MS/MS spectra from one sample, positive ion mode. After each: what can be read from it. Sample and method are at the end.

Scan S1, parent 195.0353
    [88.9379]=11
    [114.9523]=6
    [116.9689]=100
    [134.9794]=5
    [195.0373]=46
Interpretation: Likely inorganic or metal-containing ion. tR 7.4 min.

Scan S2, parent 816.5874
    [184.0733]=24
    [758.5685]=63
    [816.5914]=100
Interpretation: Likely the lipid PC O-40:8 (C48H82NO7P, [M+H]+). tR 6.7 min.
Peak assignments: m/z 816.5914 precursor | m/z 758.5685 C46H79O6P+• | m/z 184.0733 C5H15NO4P+

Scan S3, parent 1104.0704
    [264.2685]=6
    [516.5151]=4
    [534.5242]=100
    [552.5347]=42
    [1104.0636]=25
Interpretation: Tentative composition C70H139N2O6+. Some main peaks are unassigned, so the spectrum may be mixed. tR 7.3 min.

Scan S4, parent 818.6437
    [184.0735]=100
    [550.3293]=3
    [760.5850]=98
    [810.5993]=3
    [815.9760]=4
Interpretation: Tentative composition C47H90NNaO6P+. Another ion of the same compound would help confirm this. tR 7.2 min.

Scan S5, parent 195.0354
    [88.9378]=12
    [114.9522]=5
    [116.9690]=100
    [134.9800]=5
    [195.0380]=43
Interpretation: Likely inorganic or metal-containing ion. tR 7.8 min.

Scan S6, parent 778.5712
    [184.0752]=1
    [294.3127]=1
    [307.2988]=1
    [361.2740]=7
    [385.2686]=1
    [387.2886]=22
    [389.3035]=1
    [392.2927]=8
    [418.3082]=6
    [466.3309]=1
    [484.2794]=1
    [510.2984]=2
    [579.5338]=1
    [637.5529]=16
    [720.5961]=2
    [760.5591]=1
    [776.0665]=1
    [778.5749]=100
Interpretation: Tentatively the lipid PE O-40:6 (C45H80NO7P, [M+H]+). tR 7.5 min.
Peak assignments: m/z 778.5749 precursor | m/z 579.5338 C37H71O4+ | m/z 510.2984 C27H45NO6P+ | m/z 466.3309 C23H49NO6P+ | m/z 418.3082 C22H45NO4P+ | m/z 392.2927 C20H43NO4P+ | m/z 387.2886 C25H39O3+ | m/z 361.2740 C23H37O3+

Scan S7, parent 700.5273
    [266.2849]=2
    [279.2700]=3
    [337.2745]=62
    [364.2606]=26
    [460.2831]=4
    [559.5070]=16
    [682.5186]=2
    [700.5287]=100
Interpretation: Tentatively the lipid PE O-34:3 (C39H74NO7P, [M+H]+). tR 6.9 min.
Peak assignments: m/z 700.5287 precursor | m/z 559.5070 C37H67O3+ | m/z 460.2831 C23H43NO6P+ | m/z 364.2606 C18H39NO4P+ | m/z 337.2745 C21H37O3+ | m/z 279.2700 C19H35O+

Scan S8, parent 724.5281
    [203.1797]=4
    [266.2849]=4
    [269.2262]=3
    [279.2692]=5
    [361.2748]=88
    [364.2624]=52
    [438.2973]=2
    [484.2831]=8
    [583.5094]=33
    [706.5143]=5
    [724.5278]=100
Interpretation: Tentatively the lipid PE O-36:5 (C41H74NO7P, [M+H]+). tR 6.8 min.
Peak assignments: m/z 724.5278 precursor | m/z 706.5143 C41H73NO6P+ (H2O lost) | m/z 583.5094 C39H67O3+ | m/z 484.2831 C25H43NO6P+ | m/z 361.2748 C23H37O3+ | m/z 279.2692 C19H35O+ | m/z 266.2849 C18H36N+ | m/z 203.1797 C15H23+

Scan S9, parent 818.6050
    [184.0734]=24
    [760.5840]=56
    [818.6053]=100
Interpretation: Ion C48H85NO7P+, likely [M+H]+ of C48H84NO7P; structure open. tR 6.8 min.
Peak assignments: m/z 818.6053 precursor | m/z 760.5840 C46H81O6P+• | m/z 184.0734 C5H15NO4P+

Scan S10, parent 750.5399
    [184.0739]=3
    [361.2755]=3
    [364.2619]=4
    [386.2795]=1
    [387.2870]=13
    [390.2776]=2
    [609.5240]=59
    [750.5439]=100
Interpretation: The ion is C43H77NO7P+. tR 6.8 min.

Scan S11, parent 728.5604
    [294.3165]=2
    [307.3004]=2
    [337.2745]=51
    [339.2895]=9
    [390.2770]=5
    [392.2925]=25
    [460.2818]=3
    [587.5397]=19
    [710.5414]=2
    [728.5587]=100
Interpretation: Tentatively the lipid PE O-36:3 (C41H78NO7P, [M+H]+). tR 7.4 min.
Peak assignments: m/z 728.5587 precursor | m/z 587.5397 C39H71O3+ | m/z 460.2818 C23H43NO6P+ | m/z 392.2925 C20H43NO4P+ | m/z 390.2770 C20H41NO4P+ | m/z 339.2895 C21H39O3+ | m/z 337.2745 C21H37O3+ | m/z 307.3004 C21H39O+

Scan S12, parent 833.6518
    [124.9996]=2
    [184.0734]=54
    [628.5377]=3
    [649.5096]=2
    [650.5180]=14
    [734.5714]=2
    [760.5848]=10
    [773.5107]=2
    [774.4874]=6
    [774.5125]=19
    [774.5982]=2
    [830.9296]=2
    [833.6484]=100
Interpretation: Tentatively the lipid SM 44:6;O2 (C49H89N2O6P, [M+H]+). tR 6.8 min.
Peak assignments: m/z 833.6484 precursor | m/z 650.5180 C38H71N2O4P+• | m/z 649.5096 C38H70N2O4P+ | m/z 184.0734 C5H15NO4P+

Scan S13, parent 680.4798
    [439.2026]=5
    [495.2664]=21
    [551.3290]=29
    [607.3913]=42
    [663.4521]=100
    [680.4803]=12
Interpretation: [M+NH4]+ of C42H63O4P; probably Tris(2,4-di-tert-butylphenyl)phosphate, CC(C)(C)c1ccc(OP(=O)(Oc2ccc(C(C)(C)C)cc2C(C)(C)C)Oc2ccc(C(C)(C)C)cc2C(C)(C)C)c(C(C)(C)C)c1 or a near isomer. tR 7.7 min.
Chance of each structure for C42H63O4P [M+NH4]+: Tris(2,4-di-tert-butylphenyl)phosphate, CC(C)(C)c1ccc(OP(=O)(Oc2ccc(C(C)(C)C)cc2C(C)(C)C)Oc2ccc(C(C)(C)C)cc2C(C)(C)C)c(C(C)(C)C)c1 36% | tris(3,5-ditert-butylphenyl) phosphate, CC(C)(C)c1cc(OP(=O)(Oc2cc(C(C)(C)C)cc(C(C)(C)C)c2)Oc2cc(C(C)(C)C)cc(C(C)(C)C)c2)cc(C(C)(C)C)c1 4% | other 60%
Peak assignments: m/z 680.4803 precursor | m/z 663.4521 C42H64O4P+ (NH3 lost) | m/z 607.3913 C38H56O4P+ (C4H11N lost) | m/z 551.3290 C34H48O4P+ | m/z 495.2664 C30H40O4P+ | m/z 439.2026 C26H32O4P+

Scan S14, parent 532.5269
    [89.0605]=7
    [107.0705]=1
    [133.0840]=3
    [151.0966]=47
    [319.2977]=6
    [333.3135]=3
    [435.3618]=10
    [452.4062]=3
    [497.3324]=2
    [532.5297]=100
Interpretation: Tentative composition C32H70NO4+. A better scan would help confirm this. tR 7.8 min.
Chance of each structure for C32H66O4 [M+NH4]+: 2-[2-(2-hexacosoxyethoxy)ethoxy]ethanol, CCCCCCCCCCCCCCCCCCCCCCCCCCOCCOCCOCCO 23% | 1-[2-[2-(2-tridecoxyethoxy)ethoxy]ethoxy]tridecane, CCCCCCCCCCCCCOCCOCCOCCOCCCCCCCCCCCCC 3% | other 74%
Peak assignments: m/z 532.5297 precursor | m/z 151.0966 C6H15O4+

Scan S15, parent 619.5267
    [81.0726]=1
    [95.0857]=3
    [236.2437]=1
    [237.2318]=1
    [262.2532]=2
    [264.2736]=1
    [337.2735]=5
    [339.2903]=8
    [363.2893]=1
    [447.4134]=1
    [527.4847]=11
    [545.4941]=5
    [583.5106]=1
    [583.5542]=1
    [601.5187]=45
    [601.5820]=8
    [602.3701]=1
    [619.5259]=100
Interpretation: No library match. Formula: undetermined. Losses from the precursor: H2O to 601.5187. Small ions: 95.0857 C7H11+. tR 7.8 min.

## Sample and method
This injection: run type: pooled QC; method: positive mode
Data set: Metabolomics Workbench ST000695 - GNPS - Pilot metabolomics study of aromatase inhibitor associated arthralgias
